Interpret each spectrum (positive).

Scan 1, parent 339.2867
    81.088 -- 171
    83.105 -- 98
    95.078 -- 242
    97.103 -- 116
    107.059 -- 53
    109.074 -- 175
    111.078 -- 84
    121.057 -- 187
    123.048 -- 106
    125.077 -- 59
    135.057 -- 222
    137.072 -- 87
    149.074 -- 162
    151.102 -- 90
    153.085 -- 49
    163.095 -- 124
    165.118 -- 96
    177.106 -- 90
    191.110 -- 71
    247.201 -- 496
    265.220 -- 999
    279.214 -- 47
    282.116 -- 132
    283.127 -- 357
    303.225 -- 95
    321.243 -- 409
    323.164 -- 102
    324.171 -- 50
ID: Ion formula probably C21H39O3+. This scan alone may not settle the call. Much of the strong signal is not assigned to this ion. Observed at 24.5 min.

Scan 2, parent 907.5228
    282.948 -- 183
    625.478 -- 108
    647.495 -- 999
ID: Ion C47H81NaO13P+, likely [M+Na]+ of C47H81O13P; structure open. This scan alone may not settle the call. Observed at 24.5 min.

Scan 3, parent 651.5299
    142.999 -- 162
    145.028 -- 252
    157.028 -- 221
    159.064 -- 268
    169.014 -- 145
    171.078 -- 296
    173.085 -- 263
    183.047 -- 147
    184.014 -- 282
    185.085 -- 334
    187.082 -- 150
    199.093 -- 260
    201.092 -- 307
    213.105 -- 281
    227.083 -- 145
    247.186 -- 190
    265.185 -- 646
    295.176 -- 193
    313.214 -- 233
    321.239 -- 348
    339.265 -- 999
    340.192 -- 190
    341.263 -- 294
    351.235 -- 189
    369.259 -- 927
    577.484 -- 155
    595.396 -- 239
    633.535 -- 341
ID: Ion formula C43H71O4+; adduct and structure open. This scan alone may not settle the call. Observed at 24.6 min.

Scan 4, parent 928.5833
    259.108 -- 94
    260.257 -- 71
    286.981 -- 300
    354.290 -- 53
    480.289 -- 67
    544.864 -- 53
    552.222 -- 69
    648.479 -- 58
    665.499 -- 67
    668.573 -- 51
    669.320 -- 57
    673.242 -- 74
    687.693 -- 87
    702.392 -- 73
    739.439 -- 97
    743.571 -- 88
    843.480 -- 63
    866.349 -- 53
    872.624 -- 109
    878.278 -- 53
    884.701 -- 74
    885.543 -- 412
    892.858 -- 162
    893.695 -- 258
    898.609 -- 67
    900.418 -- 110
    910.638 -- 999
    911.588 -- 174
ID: Ion formula probably C49H87NO13P+. This scan alone may not settle the call. Much of the strong signal is not assigned to this ion. Observed at 24.6 min.

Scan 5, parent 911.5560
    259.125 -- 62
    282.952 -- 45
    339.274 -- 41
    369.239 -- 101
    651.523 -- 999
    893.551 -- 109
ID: Probably PI 40:6, C49H83O13P, as [M+H]+. Observed at 24.7 min.
Assigned peaks: 893.551: C49H82O12P+ loss of H2O

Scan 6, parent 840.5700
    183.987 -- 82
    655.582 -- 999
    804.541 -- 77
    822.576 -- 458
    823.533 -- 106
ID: Ion formula probably C46H83NO10P+. This scan alone may not settle the call. Observed at 24.7 min.
Assigned peaks: 655.582: C40H79O6+

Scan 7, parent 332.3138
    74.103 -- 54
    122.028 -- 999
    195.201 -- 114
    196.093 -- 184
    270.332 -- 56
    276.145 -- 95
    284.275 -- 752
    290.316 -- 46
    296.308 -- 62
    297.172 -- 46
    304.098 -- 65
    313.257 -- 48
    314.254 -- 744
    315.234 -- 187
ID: Ion formula C19H42NO3+; adduct and structure open. This scan alone may not settle the call. Observed at 24.8 min.

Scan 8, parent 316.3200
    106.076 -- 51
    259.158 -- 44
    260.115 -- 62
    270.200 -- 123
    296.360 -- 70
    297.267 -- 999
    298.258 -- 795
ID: Ion formula probably C19H42NO2+. Observed at 24.9 min.

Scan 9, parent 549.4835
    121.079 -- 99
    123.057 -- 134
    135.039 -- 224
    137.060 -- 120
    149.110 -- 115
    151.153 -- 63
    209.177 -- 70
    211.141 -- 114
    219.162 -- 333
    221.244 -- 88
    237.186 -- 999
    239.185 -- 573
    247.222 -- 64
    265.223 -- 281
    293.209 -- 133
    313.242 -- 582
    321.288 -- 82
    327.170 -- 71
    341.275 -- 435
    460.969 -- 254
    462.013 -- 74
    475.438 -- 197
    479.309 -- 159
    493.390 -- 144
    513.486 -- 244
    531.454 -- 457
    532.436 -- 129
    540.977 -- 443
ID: Ion formula C35H65O4+; adduct and structure open. This scan alone may not settle the call. Observed at 24.9 min.

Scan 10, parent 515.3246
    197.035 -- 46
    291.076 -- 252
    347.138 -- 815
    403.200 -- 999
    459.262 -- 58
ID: Ion C31H48O4P+, likely [M+H]+ of C31H47O4P; structure open. Observed at 25.0 min.
Assigned peaks: 197.035: C9H10O3P+; 291.076: C15H16O4P+; 347.138: C19H24O4P+; 403.200: C23H32O4P+; 459.262: C27H40O4P+ loss of C4H8

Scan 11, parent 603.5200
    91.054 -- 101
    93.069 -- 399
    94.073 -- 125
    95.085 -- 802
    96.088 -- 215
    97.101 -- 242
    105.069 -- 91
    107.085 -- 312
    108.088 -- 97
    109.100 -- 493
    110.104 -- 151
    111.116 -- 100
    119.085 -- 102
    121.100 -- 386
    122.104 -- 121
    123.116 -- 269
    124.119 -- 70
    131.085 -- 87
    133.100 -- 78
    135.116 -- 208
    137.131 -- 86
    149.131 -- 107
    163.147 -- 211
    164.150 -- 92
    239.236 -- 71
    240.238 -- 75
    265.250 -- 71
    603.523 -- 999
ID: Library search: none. Ranked ion formulas (unconfirmed): C41H67N2O+ (score 0.17, explains 76%). By mass alone: 163.147 C12H19+, 149.131 C11H17+, 137.131 C10H17+, 135.116 C10H15+, 133.100 C10H13+, 131.085 C10H11+, 123.116 C9H15+, 121.100 C9H13+, 119.085 C9H11+, 111.116 C8H15+, 109.100 C8H13+, 107.085 C8H11+, 105.069 C8H9+, 97.101 C7H13+, 95.085 C7H11+, 93.069 C7H9+, 91.054 C7H7+. Observed at 25.0 min.

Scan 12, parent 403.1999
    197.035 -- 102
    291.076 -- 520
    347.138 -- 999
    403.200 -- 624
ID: Ion formula probably C23H32O4P+. Observed at 25.1 min.
Assigned peaks: 197.035: C9H10O3P+; 291.076: C15H16O4P+; 347.138: C19H24O4P+ loss of C4H8; 403.200: precursor
Ranked candidates for C23H31O4P [M+H]+: Cc1cc2c(c(C(C)(C)C)c1)OP(=O)(O)Oc1c(cc(C)cc1C(C)(C)C)C2: 0.31; none of these: 0.69

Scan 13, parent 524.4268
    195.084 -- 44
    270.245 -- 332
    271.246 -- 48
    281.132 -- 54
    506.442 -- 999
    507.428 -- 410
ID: Ion formula probably C31H58NO5+. This scan alone may not settle the call. Observed at 25.2 min.

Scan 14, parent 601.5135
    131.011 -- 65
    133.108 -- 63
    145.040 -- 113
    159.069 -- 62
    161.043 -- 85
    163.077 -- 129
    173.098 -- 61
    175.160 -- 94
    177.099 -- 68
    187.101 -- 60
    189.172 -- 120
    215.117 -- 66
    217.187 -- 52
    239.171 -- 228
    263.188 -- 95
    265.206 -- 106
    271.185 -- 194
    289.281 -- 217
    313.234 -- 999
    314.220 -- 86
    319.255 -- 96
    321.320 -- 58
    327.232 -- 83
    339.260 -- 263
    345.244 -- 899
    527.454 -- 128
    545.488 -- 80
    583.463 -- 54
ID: Ion formula C39H69O4+; adduct and structure open. This scan alone may not settle the call. Observed at 25.2 min.

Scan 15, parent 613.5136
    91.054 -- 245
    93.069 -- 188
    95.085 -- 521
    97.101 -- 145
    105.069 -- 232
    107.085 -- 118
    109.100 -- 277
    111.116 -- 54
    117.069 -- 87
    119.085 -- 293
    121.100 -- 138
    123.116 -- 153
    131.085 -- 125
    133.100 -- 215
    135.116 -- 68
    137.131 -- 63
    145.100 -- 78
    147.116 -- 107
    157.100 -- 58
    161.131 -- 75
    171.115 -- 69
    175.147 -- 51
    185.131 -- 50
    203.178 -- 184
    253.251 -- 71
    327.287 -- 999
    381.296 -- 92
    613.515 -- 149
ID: Ion formula probably C40H69O4+. Observed at 25.2 min.
Assigned peaks: 91.054: C7H7+; 93.069: C7H9+; 95.085: C7H11+; 97.101: C7H13+; 105.069: C8H9+; 107.085: C8H11+; 109.100: C8H13+; 111.116: C8H15+; 117.069: C9H9+; 119.085: C9H11+; 121.100: C9H13+; 123.116: C9H15+; 131.085: C10H11+; 133.100: C10H13+; 135.116: C10H15+; 137.131: C10H17+; 145.100: C11H13+; 147.116: C11H15+; 157.100: C12H13+; 161.131: C12H17+; 171.115: C13H15+; 175.147: C13H19+; 185.131: C14H17+; 203.178: C15H23+; 253.251: C17H33O+; 327.287: C20H39O3+; 381.296: C23H41O4+; 613.515: precursor

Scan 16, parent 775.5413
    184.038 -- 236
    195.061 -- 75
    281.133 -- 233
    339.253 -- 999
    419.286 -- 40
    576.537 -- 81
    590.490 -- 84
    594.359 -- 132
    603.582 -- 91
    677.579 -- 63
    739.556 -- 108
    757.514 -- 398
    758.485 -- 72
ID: Ion formula probably C42H80O10P+. This scan alone may not settle the call. Observed at 25.3 min.

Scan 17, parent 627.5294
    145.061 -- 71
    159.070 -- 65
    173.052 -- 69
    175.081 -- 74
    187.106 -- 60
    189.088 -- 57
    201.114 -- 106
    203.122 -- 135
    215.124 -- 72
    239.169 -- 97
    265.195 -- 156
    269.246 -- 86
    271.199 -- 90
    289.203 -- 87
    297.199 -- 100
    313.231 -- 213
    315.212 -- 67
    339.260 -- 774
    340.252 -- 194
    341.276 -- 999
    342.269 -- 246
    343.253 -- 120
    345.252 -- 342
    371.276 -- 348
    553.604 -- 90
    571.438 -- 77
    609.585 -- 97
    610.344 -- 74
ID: Ion formula C41H71O4+; adduct and structure open. This scan alone may not settle the call. Much of the strong signal is not assigned to this ion. Observed at 25.5 min.

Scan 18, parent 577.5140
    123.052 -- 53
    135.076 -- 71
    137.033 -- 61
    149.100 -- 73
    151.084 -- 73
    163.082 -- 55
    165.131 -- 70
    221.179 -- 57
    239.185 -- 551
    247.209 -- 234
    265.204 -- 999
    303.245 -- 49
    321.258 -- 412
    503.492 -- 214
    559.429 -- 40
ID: Ion formula C37H69O4+; adduct and structure open. This scan alone may not settle the call. Observed at 25.5 min.

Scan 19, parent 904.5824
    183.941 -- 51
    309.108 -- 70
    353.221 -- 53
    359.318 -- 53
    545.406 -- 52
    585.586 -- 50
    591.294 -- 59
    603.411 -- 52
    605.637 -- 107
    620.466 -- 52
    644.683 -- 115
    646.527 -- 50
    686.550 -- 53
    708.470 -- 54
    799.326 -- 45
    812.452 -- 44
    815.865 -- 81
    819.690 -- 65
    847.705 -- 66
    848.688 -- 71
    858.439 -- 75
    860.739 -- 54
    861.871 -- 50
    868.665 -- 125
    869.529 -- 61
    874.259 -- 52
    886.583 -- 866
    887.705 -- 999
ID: Ion formula probably C47H87NO13P+. This scan alone may not settle the call. Observed at 25.5 min.

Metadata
Species: Homo sapiens
Acquired on: LTQ Orbitrap Velos
Preparation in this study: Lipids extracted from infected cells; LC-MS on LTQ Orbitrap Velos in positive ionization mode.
Time: 60 h post-infection
Material: cells
Treatment: icSARS-CoV delta ORF6 mutant infection
Strain: 2B4
Method: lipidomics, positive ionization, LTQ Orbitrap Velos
Dose: MOI 5
Title: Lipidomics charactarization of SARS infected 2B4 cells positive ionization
